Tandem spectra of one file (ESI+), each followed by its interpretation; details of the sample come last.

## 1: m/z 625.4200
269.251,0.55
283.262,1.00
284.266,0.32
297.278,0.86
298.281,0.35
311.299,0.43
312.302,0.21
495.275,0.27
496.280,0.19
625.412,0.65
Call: No annotation. Elutes at 6.6 min.

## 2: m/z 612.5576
57.070,0.10 [C4H9+]
81.070,0.10 [C6H9+]
83.086,0.10 [C6H11+]
95.085,0.10 [C7H11+]
97.101,0.14 [C7H13+]
255.231,1.00 [C16H31O2+]
256.235,0.20
283.262,0.96 [C18H35O2+]
284.266,0.20
612.556,0.14 [C37H74NO5+ precursor]
Call: Likely formula C37H74NO5 ([M]+, ion C37H74NO5+). (p = 0.82). Elutes at 6.1 min.
Candidates for C37H74NO5 [M]+, with the chance of each: CCCCCCCCCCCCCCCC(=O)OCC[N+](C)(CCO)CCOC(=O)CCCCCCCCCCCCC (in silico): 18%; none of these: 82%

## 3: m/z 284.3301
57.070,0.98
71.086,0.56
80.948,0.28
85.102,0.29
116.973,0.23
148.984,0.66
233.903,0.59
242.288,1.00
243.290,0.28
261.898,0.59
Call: By mass alone: 85.102 C6H13+, 71.086 C5H11+, 57.070 C4H9+. Elutes at 6.3 min.

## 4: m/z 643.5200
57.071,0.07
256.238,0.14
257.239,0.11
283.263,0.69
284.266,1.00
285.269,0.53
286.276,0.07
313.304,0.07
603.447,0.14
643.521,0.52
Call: By mass alone: 57.071 C4H9+. Elutes at 6.5 min.

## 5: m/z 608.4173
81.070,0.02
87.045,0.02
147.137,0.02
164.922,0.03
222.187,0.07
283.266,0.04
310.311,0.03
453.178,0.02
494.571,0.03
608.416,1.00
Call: Tentative composition C36H60NNaO3P+. Another ion of the same compound would help confirm this. Elutes at 6.7 min.

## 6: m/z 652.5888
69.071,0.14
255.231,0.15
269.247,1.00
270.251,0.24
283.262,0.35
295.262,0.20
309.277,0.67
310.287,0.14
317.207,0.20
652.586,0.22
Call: By mass alone: 69.071 C5H9+. Elutes at 6.2 min.

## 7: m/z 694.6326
57.070,0.06 [C4H9+]
69.070,0.09 [C5H9+]
83.085,0.09 [C6H11+]
95.085,0.06 [C7H11+]
97.101,0.06 [C7H13+]
309.278,0.72 [C20H37O2+]
310.281,0.17
311.293,1.00 [C20H39O2+]
312.297,0.23
694.633,0.13 [C43H84NO5+ precursor]
Call: Tentative composition C43H84NO5+. (p = 0.59). Elutes at 6.7 min.
Candidates for C43H84NO5 [M]+, with the chance of each: CCCCCCCCC=CCCCCCCCC(=O)OCC[N+](C)(CCO)CCOC(=O)CCCCCCCCCCCCCCCCC: 48%; none of these: 52%

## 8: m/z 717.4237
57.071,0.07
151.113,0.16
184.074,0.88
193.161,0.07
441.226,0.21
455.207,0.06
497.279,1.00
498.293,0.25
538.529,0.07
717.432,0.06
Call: By mass alone: 151.113 C10H15O+, 57.071 C4H9+. Elutes at 6.4 min.

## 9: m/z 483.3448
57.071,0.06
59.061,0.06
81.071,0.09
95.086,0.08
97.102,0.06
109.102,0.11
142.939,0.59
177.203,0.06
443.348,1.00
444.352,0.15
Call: By mass alone: 109.102 C8H13+, 95.086 C7H11+, 81.071 C6H9+, 59.061 C2H7N2+, 57.071 C4H9+. Elutes at 5.9 min.

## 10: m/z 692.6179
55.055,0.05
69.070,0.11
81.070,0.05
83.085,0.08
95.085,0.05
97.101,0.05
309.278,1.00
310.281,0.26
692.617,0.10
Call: Candidate ion formulas, none certain: C43H82NO5+ 0.64. The first would be C43H78O5 as [M+NH4]+. If C43H82NO5+: fragment formulas: 309.278 C20H37O2+, 97.101 C7H13+, 95.085 C7H11+, 83.085 C6H11+, 81.070 C6H9+, 69.070 C5H9+, 55.055 C4H7+. Elutes at 6.4 min.

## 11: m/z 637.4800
71.086,0.05 [C5H11+]
164.922,0.10
283.262,1.00 [C18H35O2+]
284.271,0.08
311.293,0.87 [C20H39O2+]
312.303,0.08
Call: Likely formula C39H66O5 ([M+Na]+, ion C39H66NaO5+). (p = 0.75). Elutes at 6.7 min.

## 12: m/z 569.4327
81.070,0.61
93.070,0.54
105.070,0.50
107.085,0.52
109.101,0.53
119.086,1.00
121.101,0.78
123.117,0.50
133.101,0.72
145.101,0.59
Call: By mass alone: 145.101 C11H13+, 133.101 C10H13+, 123.117 C9H15+, 121.101 C9H13+, 119.086 C9H11+, 109.101 C8H13+, 107.085 C8H11+, 105.070 C8H9+, 93.070 C7H9+, 81.070 C6H9+. Elutes at 6.7 min.

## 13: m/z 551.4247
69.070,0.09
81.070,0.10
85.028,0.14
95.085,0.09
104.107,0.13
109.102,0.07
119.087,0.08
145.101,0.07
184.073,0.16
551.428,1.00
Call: By mass alone: 145.101 C11H13+, 104.107 C5H14NO+, 95.085 C7H11+, 85.028 C4H5O2+, 81.070 C6H9+, 69.070 C5H9+. Commonly read as 104.107 (choline), though other structures fit. Elutes at 5.9 min.

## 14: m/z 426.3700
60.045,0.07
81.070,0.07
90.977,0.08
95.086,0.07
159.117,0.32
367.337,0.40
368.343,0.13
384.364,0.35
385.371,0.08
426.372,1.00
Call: Candidate ion formulas, none certain: C29H48NO+ 0.23. By mass alone: 159.117 C12H15+, 95.086 C7H11+, 81.070 C6H9+, 60.045 C2H6NO+. Elutes at 6.7 min.

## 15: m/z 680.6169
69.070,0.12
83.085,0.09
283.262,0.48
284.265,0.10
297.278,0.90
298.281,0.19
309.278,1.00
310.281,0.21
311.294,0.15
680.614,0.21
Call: Candidate ion formulas, none certain: C42H82NO5+ 0.78. The first would be C42H78O5 as [M+NH4]+. If C42H82NO5+: main product ions: 311.294 C20H39O2+, 309.278 C20H37O2+, 297.278 C19H37O2+, 283.262 C18H35O2+, 83.085 C6H11+, 69.070 C5H9+. Elutes at 6.5 min.

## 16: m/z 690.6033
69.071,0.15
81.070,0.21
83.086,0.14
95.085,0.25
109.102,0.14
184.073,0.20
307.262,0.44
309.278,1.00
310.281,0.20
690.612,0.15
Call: Candidate ion formulas, none certain: C43H80NO5+ 0.80. The first would be C43H76O5 as [M+NH4]+. If C43H80NO5+: fragments: 309.278 C20H37O2+, 307.262 C20H35O2+, 95.085 C7H11+, 83.086 C6H11+, 81.070 C6H9+, 69.071 C5H9+. Elutes at 6.2 min.

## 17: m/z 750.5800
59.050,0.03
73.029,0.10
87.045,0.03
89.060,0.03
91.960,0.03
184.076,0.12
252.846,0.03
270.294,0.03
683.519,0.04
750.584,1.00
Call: Candidate ion formulas, none certain: C51H76NO3+ 0.18. By mass alone: 89.060 C4H9O2+, 87.045 C4H7O2+, 73.029 C3H5O2+, 59.050 C3H7O+. Commonly read as 89.060 (polyethylene glycol unit), though other structures fit. Elutes at 6.7 min.

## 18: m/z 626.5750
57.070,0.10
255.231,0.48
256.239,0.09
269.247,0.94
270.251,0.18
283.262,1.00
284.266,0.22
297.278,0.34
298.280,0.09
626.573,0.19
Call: Candidate ion formulas, none certain: C38H76NO5+ 0.26. By mass alone: 57.070 C4H9+. Elutes at 6.2 min.

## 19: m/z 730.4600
86.096,0.74 [C5H12N+]
97.102,0.08 [C7H13+]
125.098,0.10
146.982,0.53 [C2H5NaO4P+]
184.073,0.38
547.397,1.00
548.400,0.40
663.501,0.15
671.387,0.39 [C33H61NaO10P+ (loss of C3H9N)]
672.394,0.19
Call: A weak lead: PC 28:1;O2, C36H70NO10P, [M+Na]+. (p = 0.93). Elutes at 6.8 min.

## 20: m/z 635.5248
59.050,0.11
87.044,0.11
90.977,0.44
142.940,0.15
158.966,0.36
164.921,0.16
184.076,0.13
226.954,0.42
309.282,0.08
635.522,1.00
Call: Likely inorganic or metal-containing ion. (p = 0.80). Elutes at 6.7 min.

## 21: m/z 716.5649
95.086,0.05 [C7H11+]
184.073,0.21 [C9H12O4+•]
252.268,0.16 [C17H34N+]
264.242,0.05
264.268,1.00 [C18H34N+]
265.272,0.21
282.278,0.07 [C18H36NO+]
518.495,0.16 [C34H64NO2+]
519.497,0.07
536.504,0.07 [C34H66NO3+]
Call: Likely the lipid HexCer 34:1;O3 (C40H77NO9, [M+H]+). (p = 0.72). Elutes at 6.2 min.

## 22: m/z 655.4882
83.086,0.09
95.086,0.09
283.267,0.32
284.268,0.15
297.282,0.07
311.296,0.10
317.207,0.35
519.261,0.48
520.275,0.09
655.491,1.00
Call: By mass alone: 95.086 C7H11+, 83.086 C6H11+. Elutes at 6.4 min.

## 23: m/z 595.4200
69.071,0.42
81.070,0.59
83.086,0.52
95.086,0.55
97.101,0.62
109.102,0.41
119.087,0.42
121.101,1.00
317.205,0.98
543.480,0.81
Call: By mass alone: 121.101 C9H13+, 97.101 C7H13+, 95.086 C7H11+, 83.086 C6H11+, 81.070 C6H9+, 69.071 C5H9+. Elutes at 6.4 min.

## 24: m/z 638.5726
69.070,0.14 [C5H9+]
89.060,0.23
133.086,0.12
255.231,1.00 [C16H31O2+]
256.235,0.20
281.247,0.33 [C18H33O2+]
283.262,0.41 [C18H35O2+]
309.278,0.65 [C20H37O2+]
310.281,0.16
638.572,0.26 [C39H76NO5+ precursor]
Call: Likely formula C39H76NO5 ([M]+, ion C39H76NO5+). (p = 0.72). Elutes at 6.0 min.
Candidates for C39H76NO5 [M]+, with the chance of each: CCCCCCCCC=CCCCCCCCC(=O)OCC[N+](C)(CCO)CCOC(=O)CCCCCCCCCCCCC (in silico): 15%; none of these: 85%

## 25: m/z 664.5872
69.070,0.20 [C5H9+]
81.070,0.21 [C6H9+]
95.085,0.24 [C7H11+]
281.247,1.00 [C18H33O2+]
282.250,0.21
283.262,0.69 [C18H35O2+]
307.262,0.21 [C20H35O2+]
309.278,0.86 [C20H37O2+]
310.281,0.22
664.586,0.28 [C41H78NO5+ precursor]
Call: Tentative composition C41H78NO5+. (p = 0.67). Elutes at 6.1 min.

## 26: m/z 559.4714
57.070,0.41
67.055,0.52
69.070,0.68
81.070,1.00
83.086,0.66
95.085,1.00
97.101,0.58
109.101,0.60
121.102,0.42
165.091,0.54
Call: Candidate ion formulas, none certain: C36H63O4+ 0.76. The first would be C36H62O4 as [M+H]+. If C36H63O4+: main product ions: 165.091 C10H13O2+, 121.102 C9H13+, 109.101 C8H13+, 97.101 C7H13+, 95.085 C7H11+, 83.086 C6H11+, 81.070 C6H9+, 69.070 C5H9+, 67.055 C5H7+, 57.070 C4H9+. Elutes at 6.0 min.

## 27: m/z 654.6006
71.086,0.04 [C5H11+]
255.231,0.06 [C16H31O2+]
269.247,0.25 [C17H33O2+]
270.250,0.05
283.262,1.00 [C18H35O2+]
284.265,0.19
297.278,0.63 [C19H37O2+]
298.281,0.15
311.293,0.29 [C20H39O2+]
312.296,0.07
Call: Tentative composition C40H80NO5+. Elutes at 6.5 min.

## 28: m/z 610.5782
57.070,0.04 [C4H9+]
255.231,0.18 [C16H31O2+]
283.262,1.00 [C18H35O2+]
284.266,0.20
311.293,0.15 [C20H39O2+]
610.576,0.14 [C38H76NO4+ precursor]
Call: The ion is C38H76NO4+. (p = 1.00). Elutes at 6.4 min.
Candidates for C38H76NO4 [M]+, with the chance of each: bis(2-hexadecanoyloxyethyl)-dimethylazanium, CCCCCCCCCCCCCCCC(=O)OCC[N+](C)(C)CCOC(=O)CCCCCCCCCCCCCCC: 30%; none of these: 70%

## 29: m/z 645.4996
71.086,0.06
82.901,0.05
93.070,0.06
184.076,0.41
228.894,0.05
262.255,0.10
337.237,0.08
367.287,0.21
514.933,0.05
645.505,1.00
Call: By mass alone: 93.070 C7H9+, 71.086 C5H11+. Elutes at 6.0 min.

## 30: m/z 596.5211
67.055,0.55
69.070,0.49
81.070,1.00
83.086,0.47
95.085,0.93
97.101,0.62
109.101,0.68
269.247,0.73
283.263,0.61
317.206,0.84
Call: By mass alone: 109.101 C8H13+, 97.101 C7H13+, 95.085 C7H11+, 83.086 C6H11+, 81.070 C6H9+, 69.070 C5H9+, 67.055 C5H7+. Elutes at 6.2 min.

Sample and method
Organism: Homo sapiens
Acquired on: Q Exactive
Study design: Untargeted metabolomics of human plasma and stool samples to study the effect of sleep and circadian disruption. Runs include plasma and stool samples plus solvent blanks, methanol QC and standard mix runs.
Preparation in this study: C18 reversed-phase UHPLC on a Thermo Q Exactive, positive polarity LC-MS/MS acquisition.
Material: blood plasma
Method: C18 RP-UHPLC, positive mode, Q Exactive
Study: ONR HumanStudy
Keywords: Sleep
